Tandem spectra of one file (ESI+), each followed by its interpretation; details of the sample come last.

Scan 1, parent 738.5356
307.263 100 C20H35O2+
89.060 24 C4H9O2+
133.086 17 C6H13O3+
95.085 14 C7H11+
81.070 12 C6H9+
109.101 6 C8H13+
177.112 4
83.086 3
107.085 3
351.290 3
123.117 3
87.044 3
93.070 3
289.252 2
135.117 2
121.101 2
137.132 2
79.054 2
[M+NH4]+ of C38H72O12; probably CCCCCC=CCC=CCCCCCCCC(=O)OCCOCCOCCOCCOCCOCCOCCOCCOCCOCCO or a near isomer. Observed at 6.3 min.
Structure candidates for C38H72O12 [M+NH4]+, most likely first: 0.71 CCCCCC=CCC=CCCCCCCCC(=O)OCCOCCOCCOCCOCCOCCOCCOCCOCCOCCO; 0.29 none of these

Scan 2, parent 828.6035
309.278 100 C20H37O2+
89.060 20 C4H9O2+
133.086 13 C6H13O3+
177.112 3
95.086 3
353.306 3
87.044 3
83.086 2
81.070 2
97.101 2
109.101 1
121.101 1
828.609 1 precursor
[M+NH4]+ of C42H82O14; a weak lead is CCCCCCCCC=CCCCCCCCC(=O)OCCOCCOCCOCCOCCOCCOCCOCCOCCOCCOCCOCCO or something close to it. Observed at 6.6 min.
Structure candidates for C42H82O14 [M+NH4]+, most likely first: 0.68 CCCCCCCCC=CCCCCCCCC(=O)OCCOCCOCCOCCOCCOCCOCCOCCOCCOCCOCCOCCO; 0.32 none of these

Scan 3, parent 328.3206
328.321 100 precursor
311.294 64 C20H39O2+ (NH3 lost)
310.310 19 C20H40NO+ (H2O lost)
95.086 13 C7H11+
85.101 9 C6H13+
81.070 7 C6H9+
109.101 7 C8H13+
97.101 6 C7H13+
83.086 5 C6H11+
111.117 2
123.117 2
267.268 2
137.133 1
[M+H]+ of C20H41NO2; probably NAE 18:0, CCCCCCCCCCCCCCCCCC(=O)NCCO or a near isomer. Class: Organonitrogen compounds. Observed at 6.5 min.
Structure candidates for C20H41NO2 [M+H]+, most likely first: 0.82 NAE 18:0, CCCCCCCCCCCCCCCCCC(=O)NCCO; 0.18 none of these

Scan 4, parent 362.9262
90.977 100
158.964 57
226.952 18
Reads as inorganic or metal-containing ion. Observed at 6.6 min.

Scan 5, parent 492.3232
363.172 100 C20H28O4P+
307.109 56 C16H20O4P+
419.235 46 C24H36O4P+ (C4H11N lost)
251.047 40 C12H12O4P+
475.297 15 C28H44O4P+ (NH3 lost)
109.101 7 C8H13+
95.086 5 C7H11+
97.065 5 C6H9O+
81.070 5 C6H9+
107.086 5 C8H11+
281.248 5
147.117 4 C11H15+
135.117 4
125.096 4
121.101 3
119.086 3
149.133 3
93.070 3
145.101 3
143.106 3
133.101 3
159.117 3
127.112 3
201.164 2
105.070 2
175.148 2
161.133 2
123.117 2
131.085 2
213.163 2
[M+NH4]+ of C28H43O4P; best candidate, uncertain: bis(2,4-ditert-butylphenyl) hydrogen phosphate, CC(C)(C)c1ccc(OP(=O)(O)Oc2ccc(C(C)(C)C)cc2C(C)(C)C)c(C(C)(C)C)c1. Observed at 6.3 min.
Structure candidates for C28H43O4P [M+NH4]+, most likely first: 0.61 bis(2,4-ditert-butylphenyl) hydrogen phosphate, CC(C)(C)c1ccc(OP(=O)(O)Oc2ccc(C(C)(C)C)cc2C(C)(C)C)c(C(C)(C)C)c1; 0.04 bis(2,6-ditert-butylphenyl) hydrogen phosphate, CC(C)(C)c1cccc(C(C)(C)C)c1OP(=O)(O)Oc1c(C(C)(C)C)cccc1C(C)(C)C; 0.03 bis(3,5-ditert-butylphenyl) hydrogen phosphate, CC(C)(C)c1cc(OP(=O)(O)Oc2cc(C(C)(C)C)cc(C(C)(C)C)c2)cc(C(C)(C)C)c1; 0.32 none of these

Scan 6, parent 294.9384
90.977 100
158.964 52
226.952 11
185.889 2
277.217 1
Reads as inorganic or metal-containing ion. Observed at 6.8 min.

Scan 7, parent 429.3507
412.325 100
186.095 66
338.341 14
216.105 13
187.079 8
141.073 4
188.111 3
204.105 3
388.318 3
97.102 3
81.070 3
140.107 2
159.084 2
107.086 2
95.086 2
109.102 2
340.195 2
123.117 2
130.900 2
Ranked ion formulas (unconfirmed): C24H49N2O2S+ 0.62. The first would be C24H48N2O2S as [M+H]+. Under C24H49N2O2S+: assigned ions: 412.325 C24H46NO2S+, 338.341 C22H44NO+, 216.105 C10H18NO2S+, 187.079 C9H15O2S+, 186.095 C9H16NOS+. Mass differences fit NH3 to 412.325. Observed at 6.8 min.

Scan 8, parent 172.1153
116.053 100 C5H10NS+ (C4H8 lost)
89.071 15
109.101 14 C8H13+ (CH5NS lost)
172.113 6
130.061 4
90.074 4
Likely formula C9H17NS ([M+H]+, ion C9H18NS+). Observed at 6.8 min.
Structure candidates for C9H17NS [M+H]+, most likely first: 0.09 CC1=NC(CC(C)C)SC1C; 0.03 CCC(C)CCCCN=C=S (in silico); 0.88 none of these

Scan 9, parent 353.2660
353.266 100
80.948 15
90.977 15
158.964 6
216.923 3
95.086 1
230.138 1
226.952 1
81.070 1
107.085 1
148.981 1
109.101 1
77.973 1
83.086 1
Composition C19H38NaO4+; not identified further. This scan alone may not settle the call. Observed at 6.3 min.

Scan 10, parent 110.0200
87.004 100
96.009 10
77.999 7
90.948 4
Probably not a sample metabolite as such: magnesium adduct ion, MgC2H4N3O+. Observed at 6.5 min.

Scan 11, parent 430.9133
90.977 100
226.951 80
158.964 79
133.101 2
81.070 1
Probably not a sample metabolite as such: salt cluster ion, C6H6O12Na7+. Observed at 6.6 min.

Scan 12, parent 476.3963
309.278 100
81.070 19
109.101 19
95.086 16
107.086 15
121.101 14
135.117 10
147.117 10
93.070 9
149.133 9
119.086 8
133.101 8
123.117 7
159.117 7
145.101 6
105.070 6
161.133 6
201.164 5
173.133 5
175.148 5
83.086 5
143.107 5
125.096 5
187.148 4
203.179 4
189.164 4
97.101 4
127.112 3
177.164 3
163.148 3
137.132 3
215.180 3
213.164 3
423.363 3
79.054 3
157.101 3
Best ion formula, uncertain: C26H54NO6+. This scan alone may not settle the call. Much of the strong signal is not assigned to this ion. Observed at 6.8 min.

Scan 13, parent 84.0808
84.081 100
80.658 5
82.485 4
Best ion formula, uncertain: C5H10N+. This scan alone may not settle the call. Observed at 6.5 min.

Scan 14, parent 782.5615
307.263 100 C20H35O2+
89.060 27 C4H9O2+
133.086 20 C6H13O3+
81.070 13 C6H9+
95.086 12 C7H11+
109.101 8 C8H13+
177.112 6 C8H17O4+
83.086 3
123.117 3
93.070 2
87.044 2
135.117 2
289.252 2
742.224 2
107.085 2
121.101 2
634.992 2
473.762 1
147.116 1
524.685 1
111.081 1
Likely formula C40H76O13 ([M+NH4]+, ion C40H80NO13+). Observed at 6.3 min.
Structure candidates for C40H76O13 [M+NH4]+, most likely first: 0.20 CCCCCC=CCC=CCCCCCCCC(=O)OCCOCCOCCOCCOCCOCCOCCOCCOCCOCCOCCO (in silico); 0.80 none of these

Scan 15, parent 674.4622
267.123 100 C14H19O5+
323.186 82 C18H27O5+
415.174 34
471.239 30
433.185 29 C23H29O8+
527.302 28
163.112 25 C11H15O+
489.249 18 C27H37O8+
83.049 15 C5H7O+
149.060 13 C9H9O2+
107.049 8 C7H7O+ hydroxybenzyl
259.170 7 C17H23O2+
161.081 6 C7H13O4+
228.206 4
299.293 4
260.172 4
674.468 4 precursor
343.046 4
632.304 3
628.954 3
129.098 3
Likely CC(C)(C)c1cc(CCC(=O)OCC(CO)(CO)COC(=O)CCc2cc(C(C)(C)C)c(O)c(C(C)(C)C)c2)cc(C(C)(C)C)c1O (C39H60O8, [M+NH4]+). Observed at 6.5 min.
Structure candidates for C39H60O8 [M+NH4]+, most likely first: 0.76 CC(C)(C)c1cc(CCC(=O)OCC(CO)(CO)COC(=O)CCc2cc(C(C)(C)C)c(O)c(C(C)(C)C)c2)cc(C(C)(C)C)c1O; 0.24 none of these

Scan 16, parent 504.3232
375.172 100 C21H28O4P+
431.234 45 C25H36O4P+ (C4H11N lost)
319.109 41 C17H20O4P+
487.297 30 C29H44O4P+ (NH3 lost)
263.046 19 C13H12O4P+
[M+NH4]+ of C29H43O4P; best candidate, uncertain: CC(C)(C)c1cc2c(c(C(C)(C)C)c1)OP(=O)(O)Oc1c(cc(C(C)(C)C)cc1C(C)(C)C)C2. Observed at 6.2 min.
Structure candidates for C29H43O4P [M+NH4]+, most likely first: 0.63 CC(C)(C)c1cc2c(c(C(C)(C)C)c1)OP(=O)(O)Oc1c(cc(C(C)(C)C)cc1C(C)(C)C)C2; 0.37 none of these

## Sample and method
Organism: Homo sapiens
Acquired on: Q Exactive
Study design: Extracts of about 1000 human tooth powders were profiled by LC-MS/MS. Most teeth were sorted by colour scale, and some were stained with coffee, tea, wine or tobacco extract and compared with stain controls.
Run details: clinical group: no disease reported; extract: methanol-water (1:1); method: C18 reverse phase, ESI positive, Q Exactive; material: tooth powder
Title: phase2 1000 teeth
